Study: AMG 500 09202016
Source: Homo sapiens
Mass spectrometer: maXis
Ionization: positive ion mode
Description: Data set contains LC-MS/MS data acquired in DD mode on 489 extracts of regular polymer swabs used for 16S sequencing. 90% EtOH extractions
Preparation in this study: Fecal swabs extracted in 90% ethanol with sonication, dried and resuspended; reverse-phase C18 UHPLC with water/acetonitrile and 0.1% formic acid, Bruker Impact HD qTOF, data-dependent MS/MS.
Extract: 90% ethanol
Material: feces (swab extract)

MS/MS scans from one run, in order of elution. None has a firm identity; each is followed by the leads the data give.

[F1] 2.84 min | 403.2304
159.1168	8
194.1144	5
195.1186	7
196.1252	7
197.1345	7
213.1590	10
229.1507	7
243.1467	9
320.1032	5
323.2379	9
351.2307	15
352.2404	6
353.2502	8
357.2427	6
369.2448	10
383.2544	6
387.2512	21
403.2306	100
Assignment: Small ions: 159.1168 C12H15+. No confident formula. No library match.

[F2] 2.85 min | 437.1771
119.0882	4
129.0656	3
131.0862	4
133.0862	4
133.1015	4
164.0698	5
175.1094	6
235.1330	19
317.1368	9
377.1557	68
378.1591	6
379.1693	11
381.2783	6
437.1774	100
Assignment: Ion formula C20H30NaO9+; adduct and structure open. A better scan would help confirm this. Confidence 0.91.
Peak formulas, by exact mass: 131.0862 C10H11+ | 133.0862 C6H13O3+ | 133.1015 C10H13+ | 175.1094 C10H16NaO+ | 235.1330 C14H19O3+ | 317.1368 C18H21O5+ | 377.1557 C18H26NaO7+ | 437.1774 precursor

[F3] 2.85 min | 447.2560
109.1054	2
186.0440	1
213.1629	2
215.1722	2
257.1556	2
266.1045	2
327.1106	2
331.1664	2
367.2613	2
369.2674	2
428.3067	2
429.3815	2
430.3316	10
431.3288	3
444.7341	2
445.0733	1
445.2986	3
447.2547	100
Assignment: No confident formula. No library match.

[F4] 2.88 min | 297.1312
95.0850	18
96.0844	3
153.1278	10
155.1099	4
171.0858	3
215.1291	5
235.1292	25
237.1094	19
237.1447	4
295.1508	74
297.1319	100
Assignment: Ion C13H22NaO6+, likely [M+Na]+ of C13H22O6; structure open.

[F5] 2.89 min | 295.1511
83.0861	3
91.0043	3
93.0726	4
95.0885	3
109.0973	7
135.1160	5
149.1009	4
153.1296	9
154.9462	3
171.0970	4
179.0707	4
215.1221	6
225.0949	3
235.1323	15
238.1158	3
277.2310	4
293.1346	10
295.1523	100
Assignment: Best ion formula, uncertain: C14H24NaO5+.

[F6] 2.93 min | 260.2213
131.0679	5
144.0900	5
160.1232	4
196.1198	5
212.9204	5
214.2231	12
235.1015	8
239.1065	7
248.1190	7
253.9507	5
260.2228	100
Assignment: Best ion formula, uncertain: C14H30NO3+. A better scan would help confirm this.

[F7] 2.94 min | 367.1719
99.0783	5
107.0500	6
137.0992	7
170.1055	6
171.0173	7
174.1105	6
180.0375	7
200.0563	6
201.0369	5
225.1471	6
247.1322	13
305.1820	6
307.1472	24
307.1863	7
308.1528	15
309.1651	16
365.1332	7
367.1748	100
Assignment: No confident formula. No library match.

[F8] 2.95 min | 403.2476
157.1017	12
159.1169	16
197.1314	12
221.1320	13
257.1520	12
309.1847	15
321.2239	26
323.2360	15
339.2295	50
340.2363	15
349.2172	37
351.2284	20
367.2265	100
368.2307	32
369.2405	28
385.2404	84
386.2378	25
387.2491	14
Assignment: [M+H]+ of C24H34O5; probably Dehydrocholic acid, CC(CCC(=O)O)C1CCC2C3C(=O)CC4CC(=O)CCC4(C)C3CC(=O)C12C or a near isomer.

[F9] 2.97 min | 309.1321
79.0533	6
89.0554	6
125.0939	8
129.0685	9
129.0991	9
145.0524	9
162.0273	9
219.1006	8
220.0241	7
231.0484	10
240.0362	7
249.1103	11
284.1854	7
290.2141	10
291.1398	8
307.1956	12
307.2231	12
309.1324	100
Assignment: Mass differences fit C2H4O2 to 249.1103, C6H12O6 to 129.0685. No confident formula. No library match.

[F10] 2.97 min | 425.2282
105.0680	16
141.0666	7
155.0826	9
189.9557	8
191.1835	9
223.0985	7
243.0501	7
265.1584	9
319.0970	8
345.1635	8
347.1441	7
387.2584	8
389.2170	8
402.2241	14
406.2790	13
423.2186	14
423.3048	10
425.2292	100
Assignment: Best ion formula, uncertain: C24H34NaO5+. This ion alone may not settle the call.

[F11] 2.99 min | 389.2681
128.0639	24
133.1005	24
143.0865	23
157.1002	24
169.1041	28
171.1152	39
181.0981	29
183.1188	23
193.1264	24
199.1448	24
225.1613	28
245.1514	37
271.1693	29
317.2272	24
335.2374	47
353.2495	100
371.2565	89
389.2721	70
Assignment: Mass differences fit H2O to 371.2565, 3 H2O to 335.2374. Small ions: 157.1002 C12H13+, 133.1005 C10H13+. No confident formula. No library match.

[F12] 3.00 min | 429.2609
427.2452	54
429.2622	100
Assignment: Ion formula C24H38NaO5+; adduct and structure open. This ion alone may not settle the call.

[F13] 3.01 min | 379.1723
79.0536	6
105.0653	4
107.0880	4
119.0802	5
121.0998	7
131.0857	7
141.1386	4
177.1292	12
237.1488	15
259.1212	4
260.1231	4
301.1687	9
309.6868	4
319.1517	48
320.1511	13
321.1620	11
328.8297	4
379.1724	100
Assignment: Best ion formula, uncertain: C18H28NaO7+. Confidence 0.80.
Peak formulas, by exact mass: 79.0536 C6H7+ | 131.0857 C10H11+ | 237.1488 C14H21O3+ | 319.1517 C16H24NaO5+ | 379.1724 precursor

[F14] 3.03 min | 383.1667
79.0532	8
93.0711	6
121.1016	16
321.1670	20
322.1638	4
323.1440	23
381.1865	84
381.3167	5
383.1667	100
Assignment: Ion formula C17H28NaO8+; adduct and structure open. A better scan would help confirm this.

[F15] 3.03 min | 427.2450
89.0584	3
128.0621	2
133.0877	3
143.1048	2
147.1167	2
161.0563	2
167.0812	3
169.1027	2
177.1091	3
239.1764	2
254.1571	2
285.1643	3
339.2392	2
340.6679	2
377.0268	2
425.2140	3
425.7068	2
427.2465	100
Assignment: Best ion formula, uncertain: C24H36NaO5+. This ion alone may not settle the call.

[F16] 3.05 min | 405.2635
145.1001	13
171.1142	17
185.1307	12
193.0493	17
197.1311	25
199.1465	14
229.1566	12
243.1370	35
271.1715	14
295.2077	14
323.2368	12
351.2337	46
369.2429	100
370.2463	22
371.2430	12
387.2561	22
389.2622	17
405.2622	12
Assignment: Ion C24H37O5+, likely [M+H]+ of C24H36O5; structure open.

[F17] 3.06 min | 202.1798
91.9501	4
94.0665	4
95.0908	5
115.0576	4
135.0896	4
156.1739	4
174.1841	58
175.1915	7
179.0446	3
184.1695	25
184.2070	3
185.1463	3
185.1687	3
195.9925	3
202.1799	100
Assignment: Ion C11H24NO2+, likely [M+H]+ of C11H23NO2; structure open. A better scan would help confirm this. Confidence 0.82.
Peak formulas, by exact mass: 156.1739 C10H22N+ | 174.1841 C10H24NO+ | 184.1695 C11H22NO+ | 202.1799 precursor

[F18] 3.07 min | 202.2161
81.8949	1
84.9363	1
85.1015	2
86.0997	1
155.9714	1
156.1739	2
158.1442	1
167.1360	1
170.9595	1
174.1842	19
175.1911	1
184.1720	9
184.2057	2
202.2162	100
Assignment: Best ion formula, uncertain: C12H28NO+. A better scan would help confirm this. Confidence 0.81.
Peak formulas, by exact mass: 85.1015 C6H13+ | 156.1739 C10H22N+ | 174.1842 C10H24NO+ | 184.2057 C12H26N+ | 202.2162 precursor

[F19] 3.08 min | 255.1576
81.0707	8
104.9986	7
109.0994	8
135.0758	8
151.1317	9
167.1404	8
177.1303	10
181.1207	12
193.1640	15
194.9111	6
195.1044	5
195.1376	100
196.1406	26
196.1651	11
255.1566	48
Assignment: Best ion formula, uncertain: C14H23O4+. A better scan would help confirm this. Confidence 0.83.
Peak formulas, by exact mass: 81.0707 C6H9+ | 195.1376 C12H19O2+ | 255.1566 precursor

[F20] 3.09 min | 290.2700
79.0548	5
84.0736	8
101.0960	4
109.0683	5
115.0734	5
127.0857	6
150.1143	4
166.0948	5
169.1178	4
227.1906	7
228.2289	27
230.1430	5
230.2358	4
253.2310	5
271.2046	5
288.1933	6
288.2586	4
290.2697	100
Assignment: Ion formula C16H36NO3+; adduct and structure open. A better scan would help confirm this.

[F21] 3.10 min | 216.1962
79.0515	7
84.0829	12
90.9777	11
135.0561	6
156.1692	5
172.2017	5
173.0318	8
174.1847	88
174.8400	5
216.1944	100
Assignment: Ion C12H26NO2+, likely [M+H]+ of C12H25NO2; structure open. A better scan would help confirm this. Confidence 0.87.
Chance of each structure for C12H25NO2 [M+H]+: CC(=O)NCCCCCCCCCCO (in silico) 0.12 | CCCCCCCCN(CCO)C(C)=O (in silico) 0.03 | other 0.85
Peak formulas, by exact mass: 174.1847 C10H24NO+ | 216.1944 precursor

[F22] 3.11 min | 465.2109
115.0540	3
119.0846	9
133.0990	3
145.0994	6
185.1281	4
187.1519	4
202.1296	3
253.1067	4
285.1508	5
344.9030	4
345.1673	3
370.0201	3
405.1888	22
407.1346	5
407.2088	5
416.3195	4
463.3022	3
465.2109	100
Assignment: Ion formula C22H34NaO9+; adduct and structure open. A better scan would help confirm this.

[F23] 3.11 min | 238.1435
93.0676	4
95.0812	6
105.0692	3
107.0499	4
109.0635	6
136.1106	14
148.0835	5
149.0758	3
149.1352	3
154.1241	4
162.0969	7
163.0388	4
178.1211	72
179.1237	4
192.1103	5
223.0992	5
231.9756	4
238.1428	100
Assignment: Ion formula C13H20NO3+; adduct and structure open. A better scan would help confirm this.

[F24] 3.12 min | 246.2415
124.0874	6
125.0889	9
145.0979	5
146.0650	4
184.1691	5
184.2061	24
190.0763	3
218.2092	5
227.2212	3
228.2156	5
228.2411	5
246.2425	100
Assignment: Ion formula C14H32NO2+; adduct and structure open. A better scan would help confirm this.

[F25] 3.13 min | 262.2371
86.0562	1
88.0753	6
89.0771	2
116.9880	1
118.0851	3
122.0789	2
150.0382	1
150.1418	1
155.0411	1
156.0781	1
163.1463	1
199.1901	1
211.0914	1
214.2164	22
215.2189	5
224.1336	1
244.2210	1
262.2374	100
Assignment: Ion C14H32NO3+, likely [M+H]+ of C14H31NO3; structure open. A better scan would help confirm this. Confidence 0.76.
Peak formulas, by exact mass: 88.0753 C4H10NO+ | 118.0851 C5H12NO2+ | 214.2164 C13H28NO+ | 262.2374 precursor
